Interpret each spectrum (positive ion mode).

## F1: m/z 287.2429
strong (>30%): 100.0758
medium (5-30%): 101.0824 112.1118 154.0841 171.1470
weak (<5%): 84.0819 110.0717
[M+H]+ of C14H30N4O2; best candidate, uncertain: N1,N12-Diacetylspermine, CC(=O)NCCCNCCCCNCCCNC(C)=O. Observed at 16 s.
Ranked candidates for C14H30N4O2 [M+H]+: N1,N12-Diacetylspermine, CC(=O)NCCCNCCCCNCCCNC(C)=O 0.68; other 0.32
Peaks: 100.0758 C5H10NO+; 110.0717 C5H8N3+; 112.1118 C7H14N+

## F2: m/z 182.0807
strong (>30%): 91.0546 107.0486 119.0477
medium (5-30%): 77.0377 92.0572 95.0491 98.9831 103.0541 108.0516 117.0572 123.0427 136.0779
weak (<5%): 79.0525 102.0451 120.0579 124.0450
[M+H]+ of C9H11NO3; best candidate, uncertain: Tyrosine, NC(Cc1ccc(O)cc1)C(=O)O. Observed at 22 s.
Ranked candidates for C9H11NO3 [M+H]+: Tyrosine, NC(Cc1ccc(O)cc1)C(=O)O 0.63; other 0.37
Peaks: 77.0377 C6H5+; 91.0546 C7H7+ loss of C2H5NO3; 95.0491 C6H7O+ loss of C3H5NO2; 103.0541 C8H7+ loss of CH5NO3; 107.0486 C7H7O+ loss of C2H5NO2; 117.0572 C8H7N+•

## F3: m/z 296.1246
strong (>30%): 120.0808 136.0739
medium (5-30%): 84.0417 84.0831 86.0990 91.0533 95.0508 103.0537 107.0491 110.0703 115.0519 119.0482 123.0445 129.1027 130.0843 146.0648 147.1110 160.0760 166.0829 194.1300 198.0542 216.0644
Best ion formula, uncertain: C13H18N3O5+. Observed at 29 s.
Ranked candidates for C13H17N3O5 [M+H]+: Asparaginyl-Tyrosine, NC(=O)CC(N)C(=O)NC(Cc1ccc(O)cc1)C(=O)O 0.24; other 0.76
Peaks: 91.0533 C7H7+; 103.0537 C8H7+; 107.0491 C7H7O+; 110.0703 C5H8N3+; 119.0482 C8H7O+; 120.0808 C8H10N+; 123.0445 C7H7O2+; 129.1027 C6H13N2O+; 160.0760 C10H10NO+; 198.0542 C12H8NO2+ loss of CH10N2O3; 216.0644 C12H10NO3+ loss of CH8N2O2

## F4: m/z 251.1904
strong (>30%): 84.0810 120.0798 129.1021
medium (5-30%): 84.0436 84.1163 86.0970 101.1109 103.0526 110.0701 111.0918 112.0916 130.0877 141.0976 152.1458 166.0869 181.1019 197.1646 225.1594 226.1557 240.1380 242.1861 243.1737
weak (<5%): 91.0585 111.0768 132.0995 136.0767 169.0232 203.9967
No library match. Formula: undetermined. Observed at 32 s.

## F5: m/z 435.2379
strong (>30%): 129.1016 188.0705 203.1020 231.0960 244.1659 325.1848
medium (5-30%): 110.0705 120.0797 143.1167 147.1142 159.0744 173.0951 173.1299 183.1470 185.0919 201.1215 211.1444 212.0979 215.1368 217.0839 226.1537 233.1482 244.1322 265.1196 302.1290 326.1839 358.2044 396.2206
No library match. Formula: undetermined. Fragments with one fitting formula: 129.1016 C6H13N2O+, 110.0705 C5H8N3+. Observed at 33 s.

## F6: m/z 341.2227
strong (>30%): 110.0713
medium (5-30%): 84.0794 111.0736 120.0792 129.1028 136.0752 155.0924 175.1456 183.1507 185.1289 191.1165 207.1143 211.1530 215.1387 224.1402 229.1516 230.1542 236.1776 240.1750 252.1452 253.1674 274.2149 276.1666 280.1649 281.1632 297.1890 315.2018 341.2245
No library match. Formula: undetermined. Fragments with one fitting formula: 136.0752 C8H10NO+, 110.0713 C5H8N3+. Observed at 33 s.

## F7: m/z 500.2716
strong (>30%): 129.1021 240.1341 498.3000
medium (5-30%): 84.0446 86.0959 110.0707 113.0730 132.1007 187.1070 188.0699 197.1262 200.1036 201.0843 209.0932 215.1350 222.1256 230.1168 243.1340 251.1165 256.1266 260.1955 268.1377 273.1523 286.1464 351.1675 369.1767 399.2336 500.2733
Best ion formula, uncertain: C22H38N5O8+. Observed at 34 s.
Peaks: 84.0446 C4H6NO+; 86.0959 C5H12N+; 110.0707 C5H8N3+; 129.1021 C6H13N2O+; 132.1007 C6H14NO2+; 187.1070 C8H15N2O3+; 188.0699 C11H10NO2+; 197.1262 C8H15N5O+•; 201.0843 C6H11N5O3+•; 230.1168 C14H16NO2+; 240.1341 C11H18N3O3+; 243.1340 C11H19N2O4+; 251.1165 C16H15N2O+; 260.1955 C12H26N3O3+; 268.1377 C10H22NO7+; 369.1767 C16H25N4O6+; 500.2733 C22H38N5O8+ (precursor)

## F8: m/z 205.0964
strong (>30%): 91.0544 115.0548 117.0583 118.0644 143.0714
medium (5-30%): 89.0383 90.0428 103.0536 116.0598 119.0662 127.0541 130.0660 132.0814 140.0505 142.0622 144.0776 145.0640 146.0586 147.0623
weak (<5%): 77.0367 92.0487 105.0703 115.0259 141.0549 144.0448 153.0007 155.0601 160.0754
Ion formula C11H13N2O2+; adduct and structure open. A better scan would help confirm this. Observed at 68 s.
Peaks: 89.0383 C7H5+; 91.0544 C7H7+; 103.0536 C8H7+; 105.0703 C8H9+; 115.0548 C9H7+ loss of C2H6N2O2; 118.0644 C8H8N+ loss of C3H5NO2; 127.0541 C10H7+ loss of CH6N2O2; 132.0814 C9H10N+ loss of C2H3NO2; 145.0640 C10H9O+ loss of CH4N2O; 155.0601 C10H7N2+ loss of CH6O2; 160.0754 C10H10NO+ loss of CH3NO

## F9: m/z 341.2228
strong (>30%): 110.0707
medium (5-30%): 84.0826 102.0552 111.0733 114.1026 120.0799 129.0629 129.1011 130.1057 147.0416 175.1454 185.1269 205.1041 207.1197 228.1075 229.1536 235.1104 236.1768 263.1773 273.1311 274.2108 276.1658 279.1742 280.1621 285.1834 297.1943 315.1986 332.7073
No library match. Formula: undetermined. Mass differences fit C6H6 to 263.1773. Fragments with one fitting formula: 120.0799 C8H10N+, 114.1026 C5H12N3+, 110.0707 C5H8N3+, 102.0552 C4H8NO2+. Observed at 166 s.

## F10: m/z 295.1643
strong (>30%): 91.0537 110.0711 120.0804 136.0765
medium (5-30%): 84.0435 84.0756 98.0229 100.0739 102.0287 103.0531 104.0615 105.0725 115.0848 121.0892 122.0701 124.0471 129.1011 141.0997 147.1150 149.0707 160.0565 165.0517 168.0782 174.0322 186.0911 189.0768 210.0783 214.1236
C15H23N2O4+; most likely C15H22N2O4 as [M+H]+. No structure assigned. Observed at 166 s.
Peaks: 84.0435 C4H6NO+; 91.0537 C7H7+; 98.0229 C4H4NO2+; 103.0531 C8H7+; 120.0804 C8H10N+; 121.0892 C8H11N+•; 129.1011 C6H13N2O+; 149.0707 C8H9N2O+; 186.0911 C12H12NO+

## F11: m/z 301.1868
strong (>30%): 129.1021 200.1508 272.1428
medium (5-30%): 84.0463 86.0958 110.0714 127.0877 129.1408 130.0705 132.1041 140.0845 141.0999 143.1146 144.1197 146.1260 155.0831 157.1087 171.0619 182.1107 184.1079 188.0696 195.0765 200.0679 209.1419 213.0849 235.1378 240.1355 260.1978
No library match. Formula: undetermined. Fragments with one fitting formula: 129.1021 C6H13N2O+, 110.0714 C5H8N3+, 86.0958 C5H12N+. Observed at 169 s.

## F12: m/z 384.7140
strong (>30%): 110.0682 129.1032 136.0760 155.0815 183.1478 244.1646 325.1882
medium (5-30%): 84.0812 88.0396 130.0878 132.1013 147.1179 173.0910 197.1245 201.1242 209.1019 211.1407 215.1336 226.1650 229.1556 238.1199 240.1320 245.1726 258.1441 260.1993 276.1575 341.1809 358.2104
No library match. Formula: undetermined. Fragments with one fitting formula: 173.0910 C7H13N2O3+, 155.0815 C7H11N2O2+, 132.1013 C6H14NO2+, 88.0396 C3H6NO2+, 84.0812 C5H10N+. Observed at 170 s.

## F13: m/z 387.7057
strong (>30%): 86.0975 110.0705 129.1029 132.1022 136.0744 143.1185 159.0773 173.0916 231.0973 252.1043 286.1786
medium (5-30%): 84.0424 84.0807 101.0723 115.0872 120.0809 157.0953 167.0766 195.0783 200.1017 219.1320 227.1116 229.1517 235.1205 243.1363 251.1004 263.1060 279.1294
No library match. Formula: undetermined. Fragments with one fitting formula: 173.0916 C7H13N2O3+, 120.0809 C8H10N+, 110.0705 C5H8N3+, 84.0807 C5H10N+. Observed at 171 s.

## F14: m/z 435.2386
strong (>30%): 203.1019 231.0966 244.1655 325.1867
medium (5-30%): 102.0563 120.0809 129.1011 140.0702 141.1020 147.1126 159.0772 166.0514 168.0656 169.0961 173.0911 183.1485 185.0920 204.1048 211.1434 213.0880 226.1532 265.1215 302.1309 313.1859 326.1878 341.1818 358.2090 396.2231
Reads as magnesium adduct ion (MgC15H38N3O8Na+). Observed at 173 s.

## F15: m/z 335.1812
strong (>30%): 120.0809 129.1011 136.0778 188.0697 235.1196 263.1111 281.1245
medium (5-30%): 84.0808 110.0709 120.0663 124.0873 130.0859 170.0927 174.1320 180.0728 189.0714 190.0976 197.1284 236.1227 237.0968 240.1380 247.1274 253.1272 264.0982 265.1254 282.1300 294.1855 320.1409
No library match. Formula: undetermined. Fragments with one fitting formula: 130.0859 C6H12NO2+, 120.0809 C8H10N+, 110.0709 C5H8N3+, 84.0808 C5H10N+. Observed at 174 s.

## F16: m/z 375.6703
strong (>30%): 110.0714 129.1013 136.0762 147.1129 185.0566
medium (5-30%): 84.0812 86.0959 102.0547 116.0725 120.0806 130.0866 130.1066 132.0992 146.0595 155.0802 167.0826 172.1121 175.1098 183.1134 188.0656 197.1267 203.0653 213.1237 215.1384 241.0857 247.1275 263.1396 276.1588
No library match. Formula: undetermined. Fragments with one fitting formula: 172.1121 C12H14N+, 147.1129 C6H15N2O2+, 120.0806 C8H10N+, 110.0714 C5H8N3+, 102.0547 C4H8NO2+, 86.0959 C5H12N+. Observed at 174 s.

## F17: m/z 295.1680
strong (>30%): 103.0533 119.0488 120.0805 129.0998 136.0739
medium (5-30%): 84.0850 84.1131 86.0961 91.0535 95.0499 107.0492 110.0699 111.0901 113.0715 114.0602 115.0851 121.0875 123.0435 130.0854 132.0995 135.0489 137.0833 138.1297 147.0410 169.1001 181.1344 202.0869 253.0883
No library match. Formula: undetermined. Fragments with one fitting formula: 123.0435 C7H7O2+, 120.0805 C8H10N+, 107.0492 C7H7O+, 91.0535 C7H7+, 86.0961 C5H12N+. Observed at 175 s.

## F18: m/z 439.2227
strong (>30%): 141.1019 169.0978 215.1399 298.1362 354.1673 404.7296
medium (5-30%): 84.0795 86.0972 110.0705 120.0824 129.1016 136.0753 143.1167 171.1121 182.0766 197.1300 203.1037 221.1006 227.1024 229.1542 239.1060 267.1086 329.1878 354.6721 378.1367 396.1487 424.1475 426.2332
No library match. Formula: undetermined. Fragments with one fitting formula: 171.1121 C8H15N2O2+, 141.1019 C7H13N2O+, 136.0753 C8H10NO+, 129.1016 C6H13N2O+, 110.0705 C5H8N3+. Observed at 175 s.

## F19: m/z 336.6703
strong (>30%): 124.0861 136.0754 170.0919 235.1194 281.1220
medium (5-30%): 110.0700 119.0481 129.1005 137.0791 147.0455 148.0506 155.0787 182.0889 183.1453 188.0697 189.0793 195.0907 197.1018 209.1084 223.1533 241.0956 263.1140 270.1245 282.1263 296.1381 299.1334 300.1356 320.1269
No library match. Formula: undetermined. Fragments with one fitting formula: 136.0754 C8H10NO+, 124.0861 C6H10N3+. Observed at 175 s.

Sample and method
Organism or sample type: Homo sapiens
Acquired on: maXis
Method: Bruker maXis Impact II, C18 reversed-phase LC-MS/MS
Clinical group: cystic fibrosis
Extract: ethyl acetate and methanol
Material: sputum
Data set: Longitudinal CF Sputum Samples
Repository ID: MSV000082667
